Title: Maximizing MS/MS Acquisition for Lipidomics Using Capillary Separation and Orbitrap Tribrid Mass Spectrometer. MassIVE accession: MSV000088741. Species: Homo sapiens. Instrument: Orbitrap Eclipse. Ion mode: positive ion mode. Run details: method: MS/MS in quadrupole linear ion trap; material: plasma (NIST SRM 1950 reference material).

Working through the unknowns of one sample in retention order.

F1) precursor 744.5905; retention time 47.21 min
184.109; 999 [C6H19NO3P+] / 512.866; 61 / 539.745; 77 / 579.891; 49 / 603.608; 244 [C41H79O2+] / 622.034; 55
Result: Probably PE 37:0, C42H84NO8P, as [M+H-H2O]+.

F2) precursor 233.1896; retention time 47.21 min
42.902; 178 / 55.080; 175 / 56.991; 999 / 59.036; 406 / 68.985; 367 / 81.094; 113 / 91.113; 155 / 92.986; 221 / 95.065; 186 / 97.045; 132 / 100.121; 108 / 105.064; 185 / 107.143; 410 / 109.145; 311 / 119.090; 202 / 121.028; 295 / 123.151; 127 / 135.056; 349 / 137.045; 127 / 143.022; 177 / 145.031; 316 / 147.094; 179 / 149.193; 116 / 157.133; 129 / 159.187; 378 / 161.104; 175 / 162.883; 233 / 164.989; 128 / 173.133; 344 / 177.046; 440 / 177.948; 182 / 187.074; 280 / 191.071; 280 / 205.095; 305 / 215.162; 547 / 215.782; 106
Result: Unassigned.

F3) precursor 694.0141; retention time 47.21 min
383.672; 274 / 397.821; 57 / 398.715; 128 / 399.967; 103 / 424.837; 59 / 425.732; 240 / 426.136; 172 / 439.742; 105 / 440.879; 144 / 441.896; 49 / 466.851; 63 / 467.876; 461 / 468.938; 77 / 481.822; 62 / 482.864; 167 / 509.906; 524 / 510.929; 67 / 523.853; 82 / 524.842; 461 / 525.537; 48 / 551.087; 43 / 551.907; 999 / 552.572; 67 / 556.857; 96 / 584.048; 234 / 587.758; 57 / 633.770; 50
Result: Reads as inorganic or metal-containing ion.

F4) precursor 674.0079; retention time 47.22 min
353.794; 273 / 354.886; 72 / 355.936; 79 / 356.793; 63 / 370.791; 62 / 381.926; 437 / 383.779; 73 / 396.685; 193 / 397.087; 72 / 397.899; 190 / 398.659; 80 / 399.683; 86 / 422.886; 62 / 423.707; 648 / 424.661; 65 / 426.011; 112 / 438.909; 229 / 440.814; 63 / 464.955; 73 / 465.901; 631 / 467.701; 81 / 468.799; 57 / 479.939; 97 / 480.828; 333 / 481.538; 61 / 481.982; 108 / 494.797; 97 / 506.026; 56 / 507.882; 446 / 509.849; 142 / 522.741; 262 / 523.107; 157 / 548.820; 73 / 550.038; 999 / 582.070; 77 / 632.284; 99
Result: Reads as inorganic or metal-containing ion.

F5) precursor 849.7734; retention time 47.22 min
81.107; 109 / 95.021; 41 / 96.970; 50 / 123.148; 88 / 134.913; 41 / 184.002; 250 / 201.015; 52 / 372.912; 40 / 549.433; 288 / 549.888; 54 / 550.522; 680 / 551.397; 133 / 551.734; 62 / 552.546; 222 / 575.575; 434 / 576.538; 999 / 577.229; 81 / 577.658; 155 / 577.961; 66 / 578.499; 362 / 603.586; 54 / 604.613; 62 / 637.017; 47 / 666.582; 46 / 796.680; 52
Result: Tentative composition C53H102NO6+. The selected precursor is its M+1 isotope peak.

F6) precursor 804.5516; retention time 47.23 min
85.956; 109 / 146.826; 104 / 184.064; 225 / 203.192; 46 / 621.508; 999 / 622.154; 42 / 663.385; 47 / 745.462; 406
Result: Tentative composition C44H80NNaO8P+. A better scan would help confirm this.

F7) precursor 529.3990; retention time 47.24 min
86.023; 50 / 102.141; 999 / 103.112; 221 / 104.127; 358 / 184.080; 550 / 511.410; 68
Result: No annotation.

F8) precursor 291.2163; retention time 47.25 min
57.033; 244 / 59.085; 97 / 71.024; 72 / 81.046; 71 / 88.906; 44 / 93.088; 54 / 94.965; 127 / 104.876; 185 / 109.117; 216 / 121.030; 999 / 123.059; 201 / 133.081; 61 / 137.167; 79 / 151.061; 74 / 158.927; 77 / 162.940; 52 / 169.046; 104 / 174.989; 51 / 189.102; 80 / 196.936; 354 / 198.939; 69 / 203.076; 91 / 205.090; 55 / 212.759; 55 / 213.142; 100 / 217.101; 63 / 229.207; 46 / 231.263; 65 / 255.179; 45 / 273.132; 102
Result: Not annotated.

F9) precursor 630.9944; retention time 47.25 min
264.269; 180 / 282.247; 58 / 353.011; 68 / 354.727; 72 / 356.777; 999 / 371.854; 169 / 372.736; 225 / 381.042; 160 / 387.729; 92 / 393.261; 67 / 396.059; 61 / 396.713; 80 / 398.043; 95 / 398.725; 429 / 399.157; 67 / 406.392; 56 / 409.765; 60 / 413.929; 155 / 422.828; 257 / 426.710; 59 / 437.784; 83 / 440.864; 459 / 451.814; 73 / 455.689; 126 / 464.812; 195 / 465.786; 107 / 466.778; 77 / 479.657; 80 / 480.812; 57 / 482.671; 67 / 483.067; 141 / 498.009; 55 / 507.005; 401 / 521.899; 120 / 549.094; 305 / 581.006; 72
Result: Reads as inorganic or metal-containing ion.

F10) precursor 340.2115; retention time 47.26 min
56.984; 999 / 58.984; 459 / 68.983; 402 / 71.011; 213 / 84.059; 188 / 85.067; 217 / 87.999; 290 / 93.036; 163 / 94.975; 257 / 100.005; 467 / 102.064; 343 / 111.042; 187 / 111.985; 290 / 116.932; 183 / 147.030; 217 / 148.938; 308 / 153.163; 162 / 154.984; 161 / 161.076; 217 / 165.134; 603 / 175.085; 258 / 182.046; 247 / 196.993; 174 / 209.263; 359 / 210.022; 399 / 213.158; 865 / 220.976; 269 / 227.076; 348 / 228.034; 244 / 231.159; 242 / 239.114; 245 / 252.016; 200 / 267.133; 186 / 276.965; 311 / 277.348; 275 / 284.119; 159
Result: Unknown.

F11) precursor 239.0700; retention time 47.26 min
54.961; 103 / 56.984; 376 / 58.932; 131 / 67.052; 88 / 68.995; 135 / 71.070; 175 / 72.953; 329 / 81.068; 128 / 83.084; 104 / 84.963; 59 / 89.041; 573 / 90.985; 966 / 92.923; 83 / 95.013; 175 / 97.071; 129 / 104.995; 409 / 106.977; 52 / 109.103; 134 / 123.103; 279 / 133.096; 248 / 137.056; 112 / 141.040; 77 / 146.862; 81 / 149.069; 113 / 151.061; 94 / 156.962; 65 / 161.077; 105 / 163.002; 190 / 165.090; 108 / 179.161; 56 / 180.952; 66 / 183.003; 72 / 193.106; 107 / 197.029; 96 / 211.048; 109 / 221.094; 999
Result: Unknown.

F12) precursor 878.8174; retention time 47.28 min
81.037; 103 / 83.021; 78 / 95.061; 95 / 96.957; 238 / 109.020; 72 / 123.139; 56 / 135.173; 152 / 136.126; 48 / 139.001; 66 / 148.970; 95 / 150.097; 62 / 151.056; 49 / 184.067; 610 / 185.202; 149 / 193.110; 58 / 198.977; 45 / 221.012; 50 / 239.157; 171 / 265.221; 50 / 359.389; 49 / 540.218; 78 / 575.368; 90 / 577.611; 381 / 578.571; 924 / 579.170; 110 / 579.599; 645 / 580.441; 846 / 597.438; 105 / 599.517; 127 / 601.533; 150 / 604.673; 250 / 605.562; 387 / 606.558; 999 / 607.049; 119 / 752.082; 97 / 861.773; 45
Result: The ion is C55H108NO6+.

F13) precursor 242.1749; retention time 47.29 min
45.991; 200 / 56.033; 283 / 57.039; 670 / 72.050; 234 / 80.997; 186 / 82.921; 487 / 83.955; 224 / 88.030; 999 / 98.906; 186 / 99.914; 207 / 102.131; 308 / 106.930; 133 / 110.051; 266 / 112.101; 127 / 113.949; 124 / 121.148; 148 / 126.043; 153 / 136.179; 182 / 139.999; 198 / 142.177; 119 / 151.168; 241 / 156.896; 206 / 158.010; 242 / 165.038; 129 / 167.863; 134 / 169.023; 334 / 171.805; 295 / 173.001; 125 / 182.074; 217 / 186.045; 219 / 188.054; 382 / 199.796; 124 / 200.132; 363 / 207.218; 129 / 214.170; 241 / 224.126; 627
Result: Tentative composition C13H24NO3+.

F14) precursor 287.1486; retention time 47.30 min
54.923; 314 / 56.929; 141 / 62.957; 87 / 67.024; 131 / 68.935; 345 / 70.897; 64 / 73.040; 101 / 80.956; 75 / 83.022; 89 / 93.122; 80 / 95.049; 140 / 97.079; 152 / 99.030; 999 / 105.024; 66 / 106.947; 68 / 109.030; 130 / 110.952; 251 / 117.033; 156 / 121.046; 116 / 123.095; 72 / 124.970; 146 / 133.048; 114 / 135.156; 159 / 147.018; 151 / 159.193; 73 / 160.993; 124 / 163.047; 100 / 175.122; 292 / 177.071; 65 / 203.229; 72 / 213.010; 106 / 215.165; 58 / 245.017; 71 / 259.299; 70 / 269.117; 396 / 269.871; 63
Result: No confident match or formula.

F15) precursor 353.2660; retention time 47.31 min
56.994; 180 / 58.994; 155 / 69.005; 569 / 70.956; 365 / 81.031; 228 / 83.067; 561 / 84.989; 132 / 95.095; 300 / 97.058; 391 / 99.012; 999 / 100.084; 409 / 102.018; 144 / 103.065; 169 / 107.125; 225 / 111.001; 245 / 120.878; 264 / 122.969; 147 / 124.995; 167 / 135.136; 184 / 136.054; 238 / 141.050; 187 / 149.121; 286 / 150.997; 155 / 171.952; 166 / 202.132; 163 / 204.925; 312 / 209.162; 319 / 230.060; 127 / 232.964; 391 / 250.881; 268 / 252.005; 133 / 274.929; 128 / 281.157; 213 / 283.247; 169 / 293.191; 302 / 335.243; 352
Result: Unknown.

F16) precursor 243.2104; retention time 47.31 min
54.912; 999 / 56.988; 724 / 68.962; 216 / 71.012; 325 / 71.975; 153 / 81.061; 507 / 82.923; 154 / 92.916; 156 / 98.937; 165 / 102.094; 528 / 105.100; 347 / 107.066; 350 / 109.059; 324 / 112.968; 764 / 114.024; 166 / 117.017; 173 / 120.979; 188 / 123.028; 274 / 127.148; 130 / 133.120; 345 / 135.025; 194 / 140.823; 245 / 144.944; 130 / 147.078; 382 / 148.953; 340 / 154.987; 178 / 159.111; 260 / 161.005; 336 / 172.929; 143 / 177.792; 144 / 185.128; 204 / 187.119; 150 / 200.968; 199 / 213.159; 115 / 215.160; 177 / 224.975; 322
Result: No confident match or formula.
